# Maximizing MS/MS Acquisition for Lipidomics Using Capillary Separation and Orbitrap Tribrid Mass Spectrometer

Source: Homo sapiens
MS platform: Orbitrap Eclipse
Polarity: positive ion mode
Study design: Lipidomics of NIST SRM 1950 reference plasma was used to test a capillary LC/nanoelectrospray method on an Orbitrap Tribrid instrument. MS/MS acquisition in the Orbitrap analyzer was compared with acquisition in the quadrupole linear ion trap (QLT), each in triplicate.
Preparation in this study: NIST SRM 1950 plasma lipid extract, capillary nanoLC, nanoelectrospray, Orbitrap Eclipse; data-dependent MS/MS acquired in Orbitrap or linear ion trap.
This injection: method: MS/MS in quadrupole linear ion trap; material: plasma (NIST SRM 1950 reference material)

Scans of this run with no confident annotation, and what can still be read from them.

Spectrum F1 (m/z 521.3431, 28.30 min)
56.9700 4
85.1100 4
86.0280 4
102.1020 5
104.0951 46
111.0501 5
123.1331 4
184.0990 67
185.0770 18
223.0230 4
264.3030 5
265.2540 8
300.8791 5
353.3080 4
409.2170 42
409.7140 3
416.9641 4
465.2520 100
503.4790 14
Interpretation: Best ion formula, uncertain: C26H51NO7P+. What was isolated is the M+1 isotope of that ion.

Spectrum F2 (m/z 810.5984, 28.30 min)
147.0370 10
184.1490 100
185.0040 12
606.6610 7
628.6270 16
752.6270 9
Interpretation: Best ion formula, uncertain: C44H86NNaO8P+. Some main peaks are unassigned, so the spectrum may be mixed.

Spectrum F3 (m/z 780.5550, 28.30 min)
86.1060 16
146.8981 27
184.0231 100 C7H6NO5+
575.5861 17
597.5001 57
639.6390 5
721.5350 26
Interpretation: Likely the lipid PC 36:5 (C44H78NO8P, [M+H]+). (p = 0.74)

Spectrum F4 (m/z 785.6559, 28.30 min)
184.0070 100
184.9960 59 C2H6N2O6P+
185.9870 6
Interpretation: A weak lead: SM 40:2;O2, C45H89N2O6P, [M+H]+. Another ion of the same compound would help confirm this. (p = 0.62)

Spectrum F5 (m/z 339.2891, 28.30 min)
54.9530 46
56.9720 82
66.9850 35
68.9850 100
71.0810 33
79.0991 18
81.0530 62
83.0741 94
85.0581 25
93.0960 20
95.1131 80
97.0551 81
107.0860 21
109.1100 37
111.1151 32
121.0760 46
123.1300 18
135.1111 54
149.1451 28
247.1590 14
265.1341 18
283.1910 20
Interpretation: Ion formula C21H39O3+; adduct and structure open. This scan alone may not settle the call. Some main peaks are unassigned, so the spectrum may be mixed.

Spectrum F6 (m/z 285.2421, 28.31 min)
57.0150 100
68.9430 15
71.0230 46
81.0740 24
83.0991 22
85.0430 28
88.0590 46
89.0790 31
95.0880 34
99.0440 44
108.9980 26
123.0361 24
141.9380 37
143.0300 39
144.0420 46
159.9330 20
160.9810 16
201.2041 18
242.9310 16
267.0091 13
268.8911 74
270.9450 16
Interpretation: Ion formula C17H33O3+; adduct and structure open. This scan alone may not settle the call. Some main peaks are unassigned, so the spectrum may be mixed.

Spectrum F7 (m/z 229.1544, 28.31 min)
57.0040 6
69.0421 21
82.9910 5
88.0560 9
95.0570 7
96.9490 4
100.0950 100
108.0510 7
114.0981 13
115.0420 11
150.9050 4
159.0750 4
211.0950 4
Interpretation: Best ion formula, uncertain: C11H21N2O3+. This scan alone may not settle the call.

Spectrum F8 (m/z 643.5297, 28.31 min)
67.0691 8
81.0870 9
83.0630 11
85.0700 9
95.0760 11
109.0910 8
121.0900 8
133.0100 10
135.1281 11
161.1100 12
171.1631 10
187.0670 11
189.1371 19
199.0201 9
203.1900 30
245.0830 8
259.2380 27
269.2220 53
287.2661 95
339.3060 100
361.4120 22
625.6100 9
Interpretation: Ion formula C41H71O5+; adduct and structure open. This scan alone may not settle the call. Some main peaks are unassigned, so the spectrum may be mixed.

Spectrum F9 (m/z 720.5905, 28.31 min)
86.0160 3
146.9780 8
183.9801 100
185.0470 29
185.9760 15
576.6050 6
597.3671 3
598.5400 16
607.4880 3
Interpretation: Best ion formula, uncertain: C40H83NO7P+.

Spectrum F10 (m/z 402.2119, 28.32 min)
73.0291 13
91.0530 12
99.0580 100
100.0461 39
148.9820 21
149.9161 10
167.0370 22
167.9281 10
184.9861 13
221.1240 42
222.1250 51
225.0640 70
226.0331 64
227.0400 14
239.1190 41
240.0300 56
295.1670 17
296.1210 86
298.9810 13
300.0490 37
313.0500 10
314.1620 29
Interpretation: Reads as siloxane background ion. This scan alone may not settle the call. (p = 0.93)

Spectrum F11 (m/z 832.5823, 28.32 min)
86.0601 15 C4H8NO+
125.0271 3
147.0031 20
184.0730 100
341.3521 4
355.0000 3
489.2421 3
627.4910 8
649.6360 92
773.6160 31
Interpretation: Ion formula C46H84NNaO8P+; adduct and structure open. Likely class: Glycerophospholipids. This scan alone may not settle the call. (p = 0.94)

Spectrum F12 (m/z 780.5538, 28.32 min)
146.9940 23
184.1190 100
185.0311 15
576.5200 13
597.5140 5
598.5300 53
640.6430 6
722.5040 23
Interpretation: Best ion formula, uncertain: C44H79NO8P+. This scan alone may not settle the call. Some main peaks are unassigned, so the spectrum may be mixed.

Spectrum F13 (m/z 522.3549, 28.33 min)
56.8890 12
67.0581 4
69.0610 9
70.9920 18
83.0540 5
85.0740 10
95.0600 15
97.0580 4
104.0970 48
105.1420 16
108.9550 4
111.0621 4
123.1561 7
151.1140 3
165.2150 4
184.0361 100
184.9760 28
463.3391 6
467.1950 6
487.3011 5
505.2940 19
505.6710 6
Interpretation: Best ion formula, uncertain: C26H53NO7P+. This scan alone may not settle the call. Some main peaks are unassigned, so the spectrum may be mixed.

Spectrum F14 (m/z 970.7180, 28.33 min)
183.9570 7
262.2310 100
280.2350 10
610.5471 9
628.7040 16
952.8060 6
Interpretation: Ion formula C54H100NO13+; adduct and structure open. This scan alone may not settle the call.

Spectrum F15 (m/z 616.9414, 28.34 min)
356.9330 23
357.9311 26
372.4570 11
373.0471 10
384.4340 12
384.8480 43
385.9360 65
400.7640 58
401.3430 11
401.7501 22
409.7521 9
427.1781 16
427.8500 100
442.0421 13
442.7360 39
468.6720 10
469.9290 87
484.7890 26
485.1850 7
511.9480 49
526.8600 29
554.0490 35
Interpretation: Reads as inorganic or metal-containing ion. (p = 0.65)
